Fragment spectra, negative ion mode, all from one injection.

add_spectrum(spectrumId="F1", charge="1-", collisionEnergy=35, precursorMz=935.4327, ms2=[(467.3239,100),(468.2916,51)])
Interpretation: Ion C40H71O24-, likely [2M-H]- of C20H36O12; structure open. This ion alone may not settle the call. Elutes at 47.5 min.
Peak assignments: 467.3239 C23H47O9-

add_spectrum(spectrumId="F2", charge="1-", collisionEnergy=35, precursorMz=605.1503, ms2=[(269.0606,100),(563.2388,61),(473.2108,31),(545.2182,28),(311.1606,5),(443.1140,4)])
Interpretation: Tentative composition C28H29O15-. Some main peaks are unassigned, so the spectrum may be mixed. Elutes at 48.1 min.

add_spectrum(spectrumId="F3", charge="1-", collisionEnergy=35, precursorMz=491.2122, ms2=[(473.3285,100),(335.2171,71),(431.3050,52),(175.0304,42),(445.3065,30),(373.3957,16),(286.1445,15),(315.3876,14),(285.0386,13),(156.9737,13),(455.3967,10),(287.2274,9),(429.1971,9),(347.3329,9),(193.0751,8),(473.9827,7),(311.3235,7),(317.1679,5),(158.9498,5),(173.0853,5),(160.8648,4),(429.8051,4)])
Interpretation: Tentative composition C22H35O12-. This scan alone may not settle the call. Some main peaks are unassigned, so the spectrum may be mixed. Elutes at 48.2 min.

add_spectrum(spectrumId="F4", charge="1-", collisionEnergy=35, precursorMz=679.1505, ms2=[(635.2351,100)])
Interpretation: Tentative composition C30H31O18-. This scan alone may not settle the call. Some main peaks are unassigned, so the spectrum may be mixed. Elutes at 48.4 min.

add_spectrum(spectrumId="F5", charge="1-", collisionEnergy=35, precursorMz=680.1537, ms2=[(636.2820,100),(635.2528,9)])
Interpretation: Tentative composition C30H31O18-. What was isolated is the M+1 isotope of that ion. Elutes at 48.4 min.

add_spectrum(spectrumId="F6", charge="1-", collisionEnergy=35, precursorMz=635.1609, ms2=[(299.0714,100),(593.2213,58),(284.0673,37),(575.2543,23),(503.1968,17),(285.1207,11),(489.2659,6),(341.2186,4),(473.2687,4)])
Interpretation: Tentative composition C29H31O16-. This scan alone may not settle the call. Elutes at 48.5 min.

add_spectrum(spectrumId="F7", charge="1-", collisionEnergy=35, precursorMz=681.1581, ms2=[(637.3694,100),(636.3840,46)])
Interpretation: Tentative composition C30H31O18-. What was isolated is the M+2 isotope of that ion. Elutes at 48.5 min.

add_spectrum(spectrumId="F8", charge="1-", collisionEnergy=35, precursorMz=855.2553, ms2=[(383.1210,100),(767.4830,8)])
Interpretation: Tentative composition C38H47O22-. This scan alone may not settle the call. Elutes at 48.7 min.
Peak assignments: 383.1210 C14H23O12-

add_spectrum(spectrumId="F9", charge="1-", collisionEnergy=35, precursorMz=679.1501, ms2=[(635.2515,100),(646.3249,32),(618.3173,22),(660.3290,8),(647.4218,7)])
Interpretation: Composition C30H31O18-; not identified further. This scan alone may not settle the call. Some main peaks are unassigned, so the spectrum may be mixed. Elutes at 49.0 min.

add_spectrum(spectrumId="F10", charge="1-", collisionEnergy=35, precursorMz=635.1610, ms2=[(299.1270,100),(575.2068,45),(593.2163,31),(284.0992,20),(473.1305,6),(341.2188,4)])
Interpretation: Tentative composition C29H31O16-. This scan alone may not settle the call. Elutes at 49.0 min.

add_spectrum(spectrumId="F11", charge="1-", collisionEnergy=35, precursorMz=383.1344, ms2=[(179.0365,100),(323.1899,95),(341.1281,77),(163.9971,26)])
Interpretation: Tentative composition C18H23O9-. This scan alone may not settle the call. Some main peaks are unassigned, so the spectrum may be mixed. Elutes at 49.2 min.

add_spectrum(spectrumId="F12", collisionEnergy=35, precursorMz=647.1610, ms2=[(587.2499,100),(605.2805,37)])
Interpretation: Composition C30H31O16-; not identified further. This scan alone may not settle the call. Some main peaks are unassigned, so the spectrum may be mixed. Elutes at 49.3 min.

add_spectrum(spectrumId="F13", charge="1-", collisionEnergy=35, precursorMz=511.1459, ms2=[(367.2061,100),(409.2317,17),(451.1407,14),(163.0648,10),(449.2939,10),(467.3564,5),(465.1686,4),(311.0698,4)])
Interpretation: Tentative composition C23H27O13-. This scan alone may not settle the call. Some main peaks are unassigned, so the spectrum may be mixed. Elutes at 49.3 min.

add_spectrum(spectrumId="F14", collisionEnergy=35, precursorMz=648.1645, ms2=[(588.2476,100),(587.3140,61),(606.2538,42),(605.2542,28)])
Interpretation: Composition C30H31O16-; not identified further. What was isolated is the M+1 isotope of that ion. Elutes at 49.3 min.

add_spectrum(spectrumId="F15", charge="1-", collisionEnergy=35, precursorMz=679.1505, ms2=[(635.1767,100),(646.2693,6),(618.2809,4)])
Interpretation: Formula candidates: C41H25F2N2O4S- 0.19. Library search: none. Elutes at 49.5 min.

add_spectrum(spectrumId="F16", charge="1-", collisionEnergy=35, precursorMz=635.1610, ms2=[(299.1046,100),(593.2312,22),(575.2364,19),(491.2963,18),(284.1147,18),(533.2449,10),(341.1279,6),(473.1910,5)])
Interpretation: Tentative composition C29H31O16-. This scan alone may not settle the call. Some main peaks are unassigned, so the spectrum may be mixed. Elutes at 49.6 min.

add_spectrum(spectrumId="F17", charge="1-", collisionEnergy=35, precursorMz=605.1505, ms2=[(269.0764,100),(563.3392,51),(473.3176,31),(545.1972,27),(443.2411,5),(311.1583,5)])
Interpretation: Tentative composition C28H29O15-. This scan alone may not settle the call. Some main peaks are unassigned, so the spectrum may be mixed. Elutes at 49.8 min.

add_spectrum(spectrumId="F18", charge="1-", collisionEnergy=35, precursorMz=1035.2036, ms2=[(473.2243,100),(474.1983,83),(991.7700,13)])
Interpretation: Tentative composition C48H43O26-. This scan alone may not settle the call. Elutes at 50.0 min.

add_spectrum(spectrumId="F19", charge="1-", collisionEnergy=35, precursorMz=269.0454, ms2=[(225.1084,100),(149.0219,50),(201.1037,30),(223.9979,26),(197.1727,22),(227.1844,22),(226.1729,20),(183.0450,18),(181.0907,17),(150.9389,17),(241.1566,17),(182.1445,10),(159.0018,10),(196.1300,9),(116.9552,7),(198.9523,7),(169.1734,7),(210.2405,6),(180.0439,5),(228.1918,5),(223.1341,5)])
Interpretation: Tentative composition C15H9O5-. Some main peaks are unassigned, so the spectrum may be mixed. Elutes at 50.1 min.

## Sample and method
Listed for the study as a whole: Petroselinum crispum, blank sample
MS platform: LTQ-FT (Thermo Fisher Scientific)
Sample metadata: cultivar: Paramount; organism: Petroselinum crispum; tissue: shoot; treatment: cultivation shelf grown
Dataset: LC-MS analysis of parsley
